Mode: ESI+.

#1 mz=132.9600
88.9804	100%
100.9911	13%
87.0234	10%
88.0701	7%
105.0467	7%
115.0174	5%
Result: Reads as inorganic or metal-containing ion. A better scan would help confirm this. Eluted at 0.1 min.

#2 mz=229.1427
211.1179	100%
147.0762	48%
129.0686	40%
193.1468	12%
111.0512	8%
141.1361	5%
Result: Ion formula probably C12H21O4+. A better scan would help confirm this. Much of the strong signal is not assigned to this ion. Eluted at 0.1 min.

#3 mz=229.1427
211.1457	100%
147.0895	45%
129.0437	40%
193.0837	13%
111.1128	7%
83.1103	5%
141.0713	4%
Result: Ion formula probably C12H21O4+. A better scan would help confirm this. Much of the strong signal is not assigned to this ion. Eluted at 0.1 min.

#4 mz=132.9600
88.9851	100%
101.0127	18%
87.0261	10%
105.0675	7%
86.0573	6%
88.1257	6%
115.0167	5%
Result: Reads as inorganic or metal-containing ion. Eluted at 0.2 min.

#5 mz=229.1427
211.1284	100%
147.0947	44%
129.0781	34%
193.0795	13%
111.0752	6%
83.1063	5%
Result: Ion formula probably C12H21O4+. A better scan would help confirm this. Eluted at 0.2 min.

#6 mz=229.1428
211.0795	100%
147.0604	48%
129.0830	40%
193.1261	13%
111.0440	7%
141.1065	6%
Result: Ion formula probably C12H21O4+. A better scan would help confirm this. Much of the strong signal is not assigned to this ion. Eluted at 0.2 min.

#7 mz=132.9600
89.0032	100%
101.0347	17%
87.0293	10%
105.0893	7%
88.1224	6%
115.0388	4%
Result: Reads as inorganic or metal-containing ion. A better scan would help confirm this. Eluted at 0.2 min.

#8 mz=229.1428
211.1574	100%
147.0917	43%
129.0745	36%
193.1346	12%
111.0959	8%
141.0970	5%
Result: The ion is C12H21O4+. A better scan would help confirm this. Much of the strong signal is not assigned to this ion. Eluted at 0.2 min.

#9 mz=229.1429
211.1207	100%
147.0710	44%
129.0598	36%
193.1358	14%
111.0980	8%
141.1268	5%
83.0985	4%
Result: Ion formula probably C12H21O4+. A better scan would help confirm this. Much of the strong signal is not assigned to this ion. Eluted at 0.2 min.

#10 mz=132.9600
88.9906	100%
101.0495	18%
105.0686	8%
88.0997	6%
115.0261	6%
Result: Reads as inorganic or metal-containing ion. A better scan would help confirm this. Eluted at 0.2 min.

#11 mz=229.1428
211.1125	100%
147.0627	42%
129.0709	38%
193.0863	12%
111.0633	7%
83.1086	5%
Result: The ion is C12H21O4+. A better scan would help confirm this. Much of the strong signal is not assigned to this ion. Eluted at 0.2 min.

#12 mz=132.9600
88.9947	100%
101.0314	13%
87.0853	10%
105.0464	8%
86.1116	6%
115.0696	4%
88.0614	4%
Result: Reads as inorganic or metal-containing ion. A better scan would help confirm this. Eluted at 0.3 min.

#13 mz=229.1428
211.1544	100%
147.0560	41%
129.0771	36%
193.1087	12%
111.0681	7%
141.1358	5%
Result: Ion formula probably C12H21O4+. A better scan would help confirm this. Much of the strong signal is not assigned to this ion. Eluted at 0.3 min.

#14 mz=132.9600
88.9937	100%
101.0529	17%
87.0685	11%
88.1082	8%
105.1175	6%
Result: Reads as inorganic or metal-containing ion. A better scan would help confirm this. Eluted at 0.3 min.

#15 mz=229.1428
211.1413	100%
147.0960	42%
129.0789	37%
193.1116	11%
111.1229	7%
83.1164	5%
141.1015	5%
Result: Ion formula probably C12H21O4+. A better scan would help confirm this. Much of the strong signal is not assigned to this ion. Eluted at 0.3 min.

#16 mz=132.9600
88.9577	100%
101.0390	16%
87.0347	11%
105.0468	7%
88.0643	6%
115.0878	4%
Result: Reads as inorganic or metal-containing ion. A better scan would help confirm this. Eluted at 0.3 min.

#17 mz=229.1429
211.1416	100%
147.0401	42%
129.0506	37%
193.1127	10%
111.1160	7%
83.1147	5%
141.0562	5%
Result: Ion formula probably C12H21O4+. A better scan would help confirm this. Much of the strong signal is not assigned to this ion. Eluted at 0.3 min.

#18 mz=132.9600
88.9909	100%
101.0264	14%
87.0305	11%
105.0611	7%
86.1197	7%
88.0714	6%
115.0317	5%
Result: Reads as inorganic or metal-containing ion. A better scan would help confirm this. Eluted at 0.3 min.

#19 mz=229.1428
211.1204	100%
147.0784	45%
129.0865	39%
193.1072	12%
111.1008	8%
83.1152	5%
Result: Ion formula probably C12H21O4+. A better scan would help confirm this. Much of the strong signal is not assigned to this ion. Eluted at 0.3 min.

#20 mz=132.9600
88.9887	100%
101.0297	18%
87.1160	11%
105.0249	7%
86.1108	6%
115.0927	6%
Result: Reads as inorganic or metal-containing ion. A better scan would help confirm this. Eluted at 0.3 min.

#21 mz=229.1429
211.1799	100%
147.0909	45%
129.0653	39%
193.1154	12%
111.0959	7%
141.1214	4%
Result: Ion formula probably C12H21O4+. A better scan would help confirm this. Much of the strong signal is not assigned to this ion. Eluted at 0.3 min.

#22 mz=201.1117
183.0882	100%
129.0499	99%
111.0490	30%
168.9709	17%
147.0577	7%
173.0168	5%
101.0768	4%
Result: Ion formula probably C10H17O4+. A better scan would help confirm this. Much of the strong signal is not assigned to this ion. Eluted at 0.3 min.

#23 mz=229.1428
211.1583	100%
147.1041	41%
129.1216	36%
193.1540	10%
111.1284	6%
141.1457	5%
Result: Ion formula probably C12H21O4+. A better scan would help confirm this. Much of the strong signal is not assigned to this ion. Eluted at 0.3 min.

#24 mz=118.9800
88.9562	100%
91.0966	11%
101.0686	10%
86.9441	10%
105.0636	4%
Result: Reads as inorganic or metal-containing ion. A better scan would help confirm this. Eluted at 0.4 min.

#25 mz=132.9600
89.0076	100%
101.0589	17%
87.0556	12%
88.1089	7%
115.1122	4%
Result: Reads as inorganic or metal-containing ion. A better scan would help confirm this. Eluted at 0.4 min.

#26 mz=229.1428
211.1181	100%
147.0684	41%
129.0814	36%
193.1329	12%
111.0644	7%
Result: The ion is C12H21O4+. A better scan would help confirm this. Much of the strong signal is not assigned to this ion. Eluted at 0.4 min.

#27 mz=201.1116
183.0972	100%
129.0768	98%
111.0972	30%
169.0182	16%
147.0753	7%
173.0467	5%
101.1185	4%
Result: Ion formula probably C10H17O4+. A better scan would help confirm this. Much of the strong signal is not assigned to this ion. Eluted at 0.4 min.

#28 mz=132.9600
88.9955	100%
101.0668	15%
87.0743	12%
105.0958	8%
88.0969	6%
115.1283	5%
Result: Reads as inorganic or metal-containing ion. A better scan would help confirm this. Eluted at 0.4 min.

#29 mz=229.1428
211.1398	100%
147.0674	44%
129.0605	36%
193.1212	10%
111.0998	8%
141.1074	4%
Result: Ion formula probably C12H21O4+. A better scan would help confirm this. Much of the strong signal is not assigned to this ion. Eluted at 0.4 min.

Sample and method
Sample origin: Homo sapiens
Instrument: LTQ Orbitrap Velos (Thermo Scientific)
Material: maternal plasma
Data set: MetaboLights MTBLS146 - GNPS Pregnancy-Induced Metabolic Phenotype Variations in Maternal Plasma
